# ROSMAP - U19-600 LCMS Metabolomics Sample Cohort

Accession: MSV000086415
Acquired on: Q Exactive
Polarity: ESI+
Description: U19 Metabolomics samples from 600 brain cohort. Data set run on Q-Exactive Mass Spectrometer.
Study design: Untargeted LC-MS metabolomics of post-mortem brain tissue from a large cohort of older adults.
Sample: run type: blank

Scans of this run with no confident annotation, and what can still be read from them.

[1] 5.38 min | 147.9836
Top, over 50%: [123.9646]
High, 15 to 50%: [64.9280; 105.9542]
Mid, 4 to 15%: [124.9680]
Likely inorganic or metal-containing ion. Estimated probability 0.80.

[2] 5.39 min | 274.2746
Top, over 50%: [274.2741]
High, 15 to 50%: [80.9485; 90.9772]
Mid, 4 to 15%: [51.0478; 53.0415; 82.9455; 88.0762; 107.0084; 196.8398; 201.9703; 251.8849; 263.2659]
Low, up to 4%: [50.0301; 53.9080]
Best ion formula, uncertain: C16H36NO2+.

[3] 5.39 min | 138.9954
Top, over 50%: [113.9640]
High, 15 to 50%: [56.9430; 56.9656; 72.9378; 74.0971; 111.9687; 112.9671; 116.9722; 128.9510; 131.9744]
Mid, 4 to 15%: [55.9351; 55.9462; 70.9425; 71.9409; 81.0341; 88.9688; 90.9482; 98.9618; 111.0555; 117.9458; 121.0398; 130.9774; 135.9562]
Likely inorganic or metal-containing ion. Estimated probability 0.80.

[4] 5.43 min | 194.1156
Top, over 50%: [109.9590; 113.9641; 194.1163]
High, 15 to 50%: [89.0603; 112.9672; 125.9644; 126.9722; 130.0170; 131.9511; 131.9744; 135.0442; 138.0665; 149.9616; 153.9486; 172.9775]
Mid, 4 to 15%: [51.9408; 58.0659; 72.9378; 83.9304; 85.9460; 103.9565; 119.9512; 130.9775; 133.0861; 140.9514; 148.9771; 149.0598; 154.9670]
Likely inorganic or metal-containing ion. A better scan would help confirm this. Estimated probability 0.78.

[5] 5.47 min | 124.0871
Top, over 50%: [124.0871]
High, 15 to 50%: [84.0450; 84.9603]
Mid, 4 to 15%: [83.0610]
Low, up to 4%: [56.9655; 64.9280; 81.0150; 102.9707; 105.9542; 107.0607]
The ion is C6H10N3+. A better scan would help confirm this.

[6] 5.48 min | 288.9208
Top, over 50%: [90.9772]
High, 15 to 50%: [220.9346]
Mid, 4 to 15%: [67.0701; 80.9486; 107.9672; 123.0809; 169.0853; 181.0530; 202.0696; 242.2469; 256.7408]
Likely inorganic or metal-containing ion. A better scan would help confirm this. Estimated probability 0.75.

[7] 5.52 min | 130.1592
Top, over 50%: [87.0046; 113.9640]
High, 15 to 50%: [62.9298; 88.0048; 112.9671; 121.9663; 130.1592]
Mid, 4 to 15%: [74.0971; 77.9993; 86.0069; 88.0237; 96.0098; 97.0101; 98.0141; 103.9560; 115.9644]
The ion is C8H20N+. A better scan would help confirm this. Some main peaks are unassigned, so the spectrum may be mixed.

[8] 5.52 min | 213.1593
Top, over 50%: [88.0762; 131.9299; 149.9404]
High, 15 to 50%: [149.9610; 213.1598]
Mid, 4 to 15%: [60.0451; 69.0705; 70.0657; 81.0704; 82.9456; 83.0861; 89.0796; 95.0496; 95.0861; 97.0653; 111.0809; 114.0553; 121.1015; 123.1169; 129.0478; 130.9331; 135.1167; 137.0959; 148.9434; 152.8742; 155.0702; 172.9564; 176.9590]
C11H21N2O2+; most likely C11H20N2O2 as [M+H]+. No structure assigned.
